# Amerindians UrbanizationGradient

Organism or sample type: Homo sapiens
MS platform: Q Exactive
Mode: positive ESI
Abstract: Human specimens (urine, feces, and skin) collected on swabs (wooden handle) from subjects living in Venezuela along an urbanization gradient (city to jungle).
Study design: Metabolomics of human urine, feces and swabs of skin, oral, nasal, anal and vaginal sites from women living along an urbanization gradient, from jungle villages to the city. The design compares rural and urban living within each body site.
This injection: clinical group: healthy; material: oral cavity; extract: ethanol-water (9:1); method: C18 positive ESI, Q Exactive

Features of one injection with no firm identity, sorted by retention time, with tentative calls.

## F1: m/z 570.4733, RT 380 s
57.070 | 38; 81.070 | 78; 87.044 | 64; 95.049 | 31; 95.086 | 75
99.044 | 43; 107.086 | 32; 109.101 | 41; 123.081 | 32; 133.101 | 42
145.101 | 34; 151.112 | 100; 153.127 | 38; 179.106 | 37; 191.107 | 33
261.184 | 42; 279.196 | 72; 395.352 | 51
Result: Ion formula probably C33H64NO6+. Confidence 0.69.
Peak formulas, by exact mass: m/z 395.352 C25H47O3+ (C8H17NO3 lost) | m/z 279.196 C17H27O3+ | m/z 261.184 C17H25O2+ | m/z 191.107 C12H15O2+ | m/z 179.106 C11H15O2+ | m/z 153.127 C10H17O+ | m/z 151.112 C10H15O+ | m/z 145.101 C11H13+ | m/z 109.101 C8H13+ | m/z 107.086 C8H11+ | m/z 99.044 C5H7O2+ | m/z 95.086 C7H11+ | m/z 95.049 C6H7O+ | m/z 87.044 C4H7O2+ | m/z 81.070 C6H9+ | m/z 57.070 C4H9+

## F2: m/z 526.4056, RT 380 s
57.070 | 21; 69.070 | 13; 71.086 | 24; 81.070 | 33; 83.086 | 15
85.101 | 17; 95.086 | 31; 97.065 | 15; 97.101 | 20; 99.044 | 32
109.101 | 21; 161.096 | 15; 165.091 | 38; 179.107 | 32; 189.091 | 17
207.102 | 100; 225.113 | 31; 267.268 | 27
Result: By mass alone: 109.101 C8H13+, 97.101 C7H13+, 95.086 C7H11+, 85.101 C6H13+, 83.086 C6H11+, 81.070 C6H9+, 71.086 C5H11+, 69.070 C5H9+, 57.070 C4H9+. Formula: undetermined. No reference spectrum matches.

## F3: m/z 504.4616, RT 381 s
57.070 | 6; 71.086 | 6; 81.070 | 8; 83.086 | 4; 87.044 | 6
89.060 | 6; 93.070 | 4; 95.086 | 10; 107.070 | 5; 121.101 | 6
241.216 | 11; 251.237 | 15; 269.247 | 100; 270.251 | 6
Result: Ranked ion formulas (unconfirmed): C29H62NO5+ (score 0.78, explains 95%). The first would be C29H58O5 as [M+NH4]+. If C29H62NO5+: fragment formulas: 269.247 C17H33O2+, 251.237 C17H31O+, 241.216 C15H29O2+, 107.070 C4H11O3+, 95.086 C7H11+, 93.070 C7H9+, 87.044 C4H7O2+, 83.086 C6H11+, 81.070 C6H9+, 71.086 C5H11+, 57.070 C4H9+. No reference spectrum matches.

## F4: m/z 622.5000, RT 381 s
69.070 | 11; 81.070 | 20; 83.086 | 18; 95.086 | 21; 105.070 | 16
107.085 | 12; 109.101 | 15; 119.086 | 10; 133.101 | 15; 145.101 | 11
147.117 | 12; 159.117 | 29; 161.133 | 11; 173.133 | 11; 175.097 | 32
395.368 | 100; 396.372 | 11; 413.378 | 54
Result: By mass alone: 173.133 C13H17+, 161.133 C12H17+, 159.117 C12H15+, 147.117 C11H15+, 145.101 C11H13+, 119.086 C9H11+, 109.101 C8H13+, 107.085 C8H11+, 105.070 C8H9+, 95.086 C7H11+, 83.086 C6H11+, 81.070 C6H9+, 69.070 C5H9+. Formula: undetermined. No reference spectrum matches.

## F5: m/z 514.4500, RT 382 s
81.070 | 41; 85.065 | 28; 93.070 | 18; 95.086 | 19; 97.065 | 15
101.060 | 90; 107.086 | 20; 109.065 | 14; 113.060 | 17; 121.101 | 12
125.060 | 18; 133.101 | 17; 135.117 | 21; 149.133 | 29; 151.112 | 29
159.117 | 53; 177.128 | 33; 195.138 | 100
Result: By mass alone: 159.117 C12H15+, 149.133 C11H17+, 135.117 C10H15+, 107.086 C8H11+, 95.086 C7H11+, 93.070 C7H9+, 81.070 C6H9+. Formula: undetermined. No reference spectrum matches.

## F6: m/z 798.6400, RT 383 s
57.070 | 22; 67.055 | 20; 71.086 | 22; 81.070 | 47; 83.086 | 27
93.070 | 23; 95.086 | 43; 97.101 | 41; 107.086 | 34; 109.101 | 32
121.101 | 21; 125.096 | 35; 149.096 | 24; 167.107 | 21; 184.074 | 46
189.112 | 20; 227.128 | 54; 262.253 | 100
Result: By mass alone: 109.101 C8H13+, 107.086 C8H11+, 97.101 C7H13+, 95.086 C7H11+, 93.070 C7H9+, 83.086 C6H11+, 81.070 C6H9+, 71.086 C5H11+, 67.055 C5H7+, 57.070 C4H9+. Formula: undetermined. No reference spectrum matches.

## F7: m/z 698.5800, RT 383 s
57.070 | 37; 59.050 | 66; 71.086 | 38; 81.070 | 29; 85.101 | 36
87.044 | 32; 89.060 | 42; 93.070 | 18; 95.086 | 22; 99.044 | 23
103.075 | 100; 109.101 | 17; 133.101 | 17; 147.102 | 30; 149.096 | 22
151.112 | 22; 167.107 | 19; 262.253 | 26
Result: Ion formula probably C37H80NO10+. Confidence 0.67.
Peak formulas, by exact mass: m/z 262.253 C18H32N+ | m/z 167.107 C10H15O2+ | m/z 151.112 C10H15O+ | m/z 147.102 C7H15O3+ | m/z 109.101 C8H13+ | m/z 103.075 C5H11O2+ | m/z 99.044 C5H7O2+ | m/z 95.086 C7H11+ | m/z 93.070 C7H9+ | m/z 87.044 C4H7O2+ | m/z 85.101 C6H13+ | m/z 81.070 C6H9+ | m/z 71.086 C5H11+ | m/z 59.050 C3H7O+ | m/z 57.070 C4H9+

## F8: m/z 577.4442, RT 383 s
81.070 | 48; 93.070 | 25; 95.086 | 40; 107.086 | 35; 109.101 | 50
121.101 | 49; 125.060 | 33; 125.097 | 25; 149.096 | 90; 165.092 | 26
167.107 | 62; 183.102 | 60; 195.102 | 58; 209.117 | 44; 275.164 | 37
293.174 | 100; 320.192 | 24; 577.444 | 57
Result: By mass alone: 109.101 C8H13+, 107.086 C8H11+, 95.086 C7H11+, 93.070 C7H9+, 81.070 C6H9+. Ranked ion formulas (unconfirmed): C35H61O6+ (score 0.49, explains 96%). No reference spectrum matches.

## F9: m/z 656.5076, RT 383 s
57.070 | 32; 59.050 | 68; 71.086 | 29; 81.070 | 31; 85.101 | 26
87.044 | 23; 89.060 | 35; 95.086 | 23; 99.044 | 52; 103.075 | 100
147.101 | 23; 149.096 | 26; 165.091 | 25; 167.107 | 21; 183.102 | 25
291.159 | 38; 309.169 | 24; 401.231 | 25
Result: [M+NH4]+ of C37H66O8; a weak lead is Squamostatin-A, CCCCCCC(O)CCCC(O)C1CCC(C(O)CCC(O)C2CCC(CCCCCCCCCC3=CC(C)OC3=O)O2)O1 or something close to it. Confidence 0.51.
Peak formulas, by exact mass: m/z 309.169 C17H25O5+ | m/z 291.159 C17H23O4+ | m/z 183.102 C10H15O3+ | m/z 167.107 C10H15O2+ | m/z 165.091 C10H13O2+ | m/z 147.101 C7H15O3+ | m/z 103.075 C5H11O2+ | m/z 99.044 C5H7O2+ | m/z 95.086 C7H11+ | m/z 87.044 C4H7O2+ | m/z 85.101 C6H13+ | m/z 81.070 C6H9+ | m/z 71.086 C5H11+ | m/z 59.050 C3H7O+ | m/z 57.070 C4H9+

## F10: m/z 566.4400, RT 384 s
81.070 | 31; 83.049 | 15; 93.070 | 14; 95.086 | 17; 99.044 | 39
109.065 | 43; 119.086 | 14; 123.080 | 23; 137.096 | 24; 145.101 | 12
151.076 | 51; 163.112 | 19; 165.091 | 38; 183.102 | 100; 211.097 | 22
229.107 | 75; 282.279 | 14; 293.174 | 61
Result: Ion formula probably C33H60NO6+. Another ion of the same compound would help confirm this. Confidence 0.50.
Peak formulas, by exact mass: m/z 293.174 C17H25O4+ | m/z 282.279 C18H36NO+ | m/z 229.107 C11H17O5+ | m/z 211.097 C11H15O4+ | m/z 183.102 C10H15O3+ | m/z 165.091 C10H13O2+ | m/z 163.112 C11H15O+ | m/z 151.076 C9H11O2+ | m/z 145.101 C11H13+ | m/z 137.096 C9H13O+ | m/z 119.086 C9H11+ | m/z 109.065 C7H9O+ | m/z 99.044 C5H7O2+ | m/z 95.086 C7H11+ | m/z 93.070 C7H9+ | m/z 83.049 C5H7O+ | m/z 81.070 C6H9+

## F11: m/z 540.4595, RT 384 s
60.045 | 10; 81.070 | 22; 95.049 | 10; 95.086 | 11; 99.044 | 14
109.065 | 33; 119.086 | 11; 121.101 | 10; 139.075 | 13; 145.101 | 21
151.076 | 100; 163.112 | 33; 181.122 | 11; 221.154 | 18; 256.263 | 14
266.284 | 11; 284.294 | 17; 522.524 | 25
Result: By mass alone: 145.101 C11H13+, 119.086 C9H11+, 95.086 C7H11+, 81.070 C6H9+, 60.045 C2H6NO+. Ranked ion formulas (unconfirmed): C32H62NO5+ (score 0.33, explains 94%). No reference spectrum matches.

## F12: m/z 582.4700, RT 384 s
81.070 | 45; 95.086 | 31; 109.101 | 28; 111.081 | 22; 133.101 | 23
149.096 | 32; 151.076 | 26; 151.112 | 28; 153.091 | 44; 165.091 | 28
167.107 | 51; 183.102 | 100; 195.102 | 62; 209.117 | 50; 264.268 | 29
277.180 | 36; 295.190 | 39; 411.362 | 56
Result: By mass alone: 109.101 C8H13+, 95.086 C7H11+, 81.070 C6H9+. Ranked ion formulas (unconfirmed): C34H64NO6+ (score 0.20, explains 94%). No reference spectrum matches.

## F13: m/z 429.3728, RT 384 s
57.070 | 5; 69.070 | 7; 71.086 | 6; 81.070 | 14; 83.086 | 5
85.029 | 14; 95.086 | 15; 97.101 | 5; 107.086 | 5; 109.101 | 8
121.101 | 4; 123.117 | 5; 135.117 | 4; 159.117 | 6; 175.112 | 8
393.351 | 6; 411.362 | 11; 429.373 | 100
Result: [M+H]+ of C29H48O2; a weak lead is CCC(CCC(C)C1CCC2C3C(=O)C=C4CC(O)CCC4(C)C3CCC12C)C(C)C or something close to it. Likely class: Steroids and steroid derivatives. Confidence 0.51.
Peak formulas, by exact mass: m/z 429.373 C29H49O2+ precursor | m/z 411.362 C29H47O+ (H2O lost) | m/z 393.351 C29H45+ (2 H2O lost) | m/z 175.112 C12H15O+ | m/z 159.117 C12H15+ | m/z 135.117 C10H15+ | m/z 123.117 C9H15+ | m/z 109.101 C8H13+ | m/z 107.086 C8H11+ | m/z 97.101 C7H13+ | m/z 95.086 C7H11+ | m/z 85.029 C4H5O2+ | m/z 83.086 C6H11+ | m/z 81.070 C6H9+ | m/z 71.086 C5H11+ | m/z 69.070 C5H9+ | m/z 57.070 C4H9+
Candidates for C29H48O2 [M+H]+, with the chance of each: CCC(CCC(C)C1CCC2C3C(=O)C=C4CC(O)CCC4(C)C3CCC12C)C(C)C 0.39 | Stigmastane-3,6-dione, CCC(CCC(C)C1CCC2C3CC(=O)C4CC(=O)CCC4(C)C3CCC12C)C(C)C 0.08 | CCC(CCC(C)C1CCC2C3C(C=O)=C4CC(O)CCC4(C)C3CCC12C)C(C)C 0.04 | CCC(CCC(C)C1CCC2C3C(=O)C(=O)C4CCCCC4(C)C3CCC12C)C(C)C 0.03 | none of these 0.46

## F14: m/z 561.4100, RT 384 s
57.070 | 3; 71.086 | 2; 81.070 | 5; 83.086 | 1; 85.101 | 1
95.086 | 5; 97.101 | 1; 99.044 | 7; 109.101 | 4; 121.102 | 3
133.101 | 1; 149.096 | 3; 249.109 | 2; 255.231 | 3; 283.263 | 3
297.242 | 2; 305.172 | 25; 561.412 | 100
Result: Ion formula probably C32H58NaO6+. This scan alone may not settle the call. Confidence 0.75.
Peak formulas, by exact mass: m/z 561.412 C32H58NaO6+ precursor | m/z 305.172 C16H26NaO4+ | m/z 297.242 C18H33O3+ | m/z 283.263 C18H35O2+ | m/z 255.231 C16H31O2+ | m/z 249.109 C12H18NaO4+ | m/z 109.101 C8H13+ | m/z 99.044 C5H7O2+ | m/z 97.101 C7H13+ | m/z 95.086 C7H11+ | m/z 85.101 C6H13+ | m/z 83.086 C6H11+ | m/z 81.070 C6H9+ | m/z 71.086 C5H11+ | m/z 57.070 C4H9+

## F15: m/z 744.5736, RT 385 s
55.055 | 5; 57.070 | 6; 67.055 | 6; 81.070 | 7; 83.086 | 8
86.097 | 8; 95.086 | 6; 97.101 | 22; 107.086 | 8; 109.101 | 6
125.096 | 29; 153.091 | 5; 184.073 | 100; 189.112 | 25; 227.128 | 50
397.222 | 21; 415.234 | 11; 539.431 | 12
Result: By mass alone: 109.101 C8H13+, 107.086 C8H11+, 97.101 C7H13+, 95.086 C7H11+, 86.097 C5H12N+, 83.086 C6H11+, 81.070 C6H9+, 67.055 C5H7+, 57.070 C4H9+, 55.055 C4H7+. Formula: undetermined. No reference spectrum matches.

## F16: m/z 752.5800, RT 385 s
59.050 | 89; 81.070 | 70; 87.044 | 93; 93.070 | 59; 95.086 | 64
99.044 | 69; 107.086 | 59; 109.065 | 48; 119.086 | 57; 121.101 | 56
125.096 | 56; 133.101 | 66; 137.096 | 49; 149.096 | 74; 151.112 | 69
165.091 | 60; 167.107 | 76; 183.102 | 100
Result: By mass alone: 119.086 C9H11+, 107.086 C8H11+, 95.086 C7H11+, 93.070 C7H9+, 87.044 C4H7O2+, 81.070 C6H9+, 59.050 C3H7O+. Ranked ion formulas (unconfirmed): C47H78NO6+ (score 0.28, explains 96%). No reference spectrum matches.

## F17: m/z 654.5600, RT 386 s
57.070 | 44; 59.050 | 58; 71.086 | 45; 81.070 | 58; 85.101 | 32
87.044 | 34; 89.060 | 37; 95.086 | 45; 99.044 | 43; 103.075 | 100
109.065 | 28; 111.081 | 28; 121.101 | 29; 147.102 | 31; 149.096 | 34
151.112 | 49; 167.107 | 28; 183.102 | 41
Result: By mass alone: 147.102 C7H15O3+, 95.086 C7H11+, 89.060 C4H9O2+, 87.044 C4H7O2+, 85.101 C6H13+, 81.070 C6H9+, 71.086 C5H11+, 59.050 C3H7O+, 57.070 C4H9+. Formula: undetermined. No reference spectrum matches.

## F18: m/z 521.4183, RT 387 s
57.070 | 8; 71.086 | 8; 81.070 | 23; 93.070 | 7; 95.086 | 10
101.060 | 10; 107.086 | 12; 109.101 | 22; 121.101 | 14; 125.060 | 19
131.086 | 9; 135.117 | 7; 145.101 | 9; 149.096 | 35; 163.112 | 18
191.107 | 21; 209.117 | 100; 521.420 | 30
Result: Ranked ion formulas (unconfirmed): C32H57O5+ (score 0.56, explains 100%). If C32H57O5+: assigned ions: 209.117 C12H17O3+, 191.107 C12H15O2+, 163.112 C11H15O+, 145.101 C11H13+, 135.117 C10H15+, 131.086 C10H11+, 125.060 C7H9O2+, 109.101 C8H13+, 107.086 C8H11+, 101.060 C5H9O2+, 95.086 C7H11+, 93.070 C7H9+, 81.070 C6H9+, 71.086 C5H11+, 57.070 C4H9+. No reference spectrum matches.

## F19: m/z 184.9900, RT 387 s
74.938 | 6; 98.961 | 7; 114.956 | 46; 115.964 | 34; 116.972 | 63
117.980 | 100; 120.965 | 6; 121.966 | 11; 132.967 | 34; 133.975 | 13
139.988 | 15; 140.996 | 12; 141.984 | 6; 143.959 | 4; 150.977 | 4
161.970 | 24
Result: Reads as inorganic or metal-containing ion. Confidence 0.80.

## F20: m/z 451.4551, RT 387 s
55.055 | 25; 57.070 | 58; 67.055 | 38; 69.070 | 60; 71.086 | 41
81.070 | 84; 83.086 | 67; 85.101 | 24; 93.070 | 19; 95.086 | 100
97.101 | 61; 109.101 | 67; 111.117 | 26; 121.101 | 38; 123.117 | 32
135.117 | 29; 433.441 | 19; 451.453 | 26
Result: By mass alone: 135.117 C10H15+, 123.117 C9H15+, 111.117 C8H15+, 109.101 C8H13+, 97.101 C7H13+, 95.086 C7H11+, 93.070 C7H9+, 85.101 C6H13+, 83.086 C6H11+, 81.070 C6H9+, 71.086 C5H11+, 69.070 C5H9+, 67.055 C5H7+, 57.070 C4H9+, 55.055 C4H7+. Formula: undetermined. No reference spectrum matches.

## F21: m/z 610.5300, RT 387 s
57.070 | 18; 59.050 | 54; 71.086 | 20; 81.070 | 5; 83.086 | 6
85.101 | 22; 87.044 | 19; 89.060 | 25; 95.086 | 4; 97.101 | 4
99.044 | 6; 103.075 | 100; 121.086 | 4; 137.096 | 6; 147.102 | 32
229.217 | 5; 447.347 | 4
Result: By mass alone: 89.060 C4H9O2+, 87.044 C4H7O2+, 85.101 C6H13+, 83.086 C6H11+, 81.070 C6H9+, 71.086 C5H11+, 59.050 C3H7O+, 57.070 C4H9+. Formula: undetermined. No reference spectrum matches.

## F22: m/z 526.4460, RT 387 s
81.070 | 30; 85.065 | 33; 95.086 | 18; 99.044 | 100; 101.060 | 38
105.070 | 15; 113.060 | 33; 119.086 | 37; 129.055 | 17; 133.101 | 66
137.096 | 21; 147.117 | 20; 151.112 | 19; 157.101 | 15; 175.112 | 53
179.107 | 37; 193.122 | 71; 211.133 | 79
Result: Ranked ion formulas (unconfirmed): C31H60NO5+ (score 0.84, explains 100%). If C31H60NO5+: fragment formulas: 211.133 C12H19O3+, 193.122 C12H17O2+, 179.107 C11H15O2+, 175.112 C12H15O+, 157.101 C12H13+, 151.112 C10H15O+, 147.117 C11H15+, 137.096 C9H13O+, 129.055 C6H9O3+, 119.086 C9H11+, 113.060 C6H9O2+, 105.070 C8H9+, 101.060 C5H9O2+, 99.044 C5H7O2+, 95.086 C7H11+, 85.065 C5H9O+, 81.070 C6H9+. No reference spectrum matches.

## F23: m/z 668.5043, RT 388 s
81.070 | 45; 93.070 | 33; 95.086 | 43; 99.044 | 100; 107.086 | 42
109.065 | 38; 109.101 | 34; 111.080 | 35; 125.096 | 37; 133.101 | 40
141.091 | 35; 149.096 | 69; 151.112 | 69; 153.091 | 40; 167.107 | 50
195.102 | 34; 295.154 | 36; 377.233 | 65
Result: By mass alone: 109.101 C8H13+, 107.086 C8H11+, 95.086 C7H11+, 93.070 C7H9+, 81.070 C6H9+. Ranked ion formulas (unconfirmed): C45H66NO3+ (score 0.23, explains 96%). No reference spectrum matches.

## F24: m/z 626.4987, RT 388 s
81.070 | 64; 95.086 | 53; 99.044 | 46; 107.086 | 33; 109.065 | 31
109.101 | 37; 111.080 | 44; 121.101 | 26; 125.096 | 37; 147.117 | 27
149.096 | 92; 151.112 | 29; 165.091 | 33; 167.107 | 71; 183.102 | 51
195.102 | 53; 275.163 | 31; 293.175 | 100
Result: Ion formula probably C36H68NO7+. Confidence 0.67.
Peak formulas, by exact mass: m/z 293.175 C17H25O4+ | m/z 275.163 C17H23O3+ | m/z 195.102 C11H15O3+ | m/z 183.102 C10H15O3+ | m/z 167.107 C10H15O2+ | m/z 165.091 C10H13O2+ | m/z 151.112 C10H15O+ | m/z 147.117 C11H15+ | m/z 111.080 C7H11O+ | m/z 109.101 C8H13+ | m/z 109.065 C7H9O+ | m/z 107.086 C8H11+ | m/z 99.044 C5H7O2+ | m/z 95.086 C7H11+ | m/z 81.070 C6H9+

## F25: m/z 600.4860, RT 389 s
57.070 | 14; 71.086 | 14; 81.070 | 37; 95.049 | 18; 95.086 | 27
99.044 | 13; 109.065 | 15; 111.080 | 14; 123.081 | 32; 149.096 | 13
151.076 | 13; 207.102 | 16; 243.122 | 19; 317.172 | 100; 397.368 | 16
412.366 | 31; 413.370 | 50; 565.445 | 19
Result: Likely formula C34H62O7 ([M+NH4]+, ion C34H66NO7+). This scan alone may not settle the call. Confidence 0.73.
Peak formulas, by exact mass: m/z 565.445 C34H61O6+ (H2O + NH3 lost) | m/z 397.368 C25H49O3+ | m/z 243.122 C12H19O5+ | m/z 207.102 C12H15O3+ | m/z 151.076 C9H11O2+ | m/z 111.080 C7H11O+ | m/z 109.065 C7H9O+ | m/z 99.044 C5H7O2+ | m/z 95.086 C7H11+ | m/z 95.049 C6H7O+ | m/z 81.070 C6H9+ | m/z 71.086 C5H11+ | m/z 57.070 C4H9+
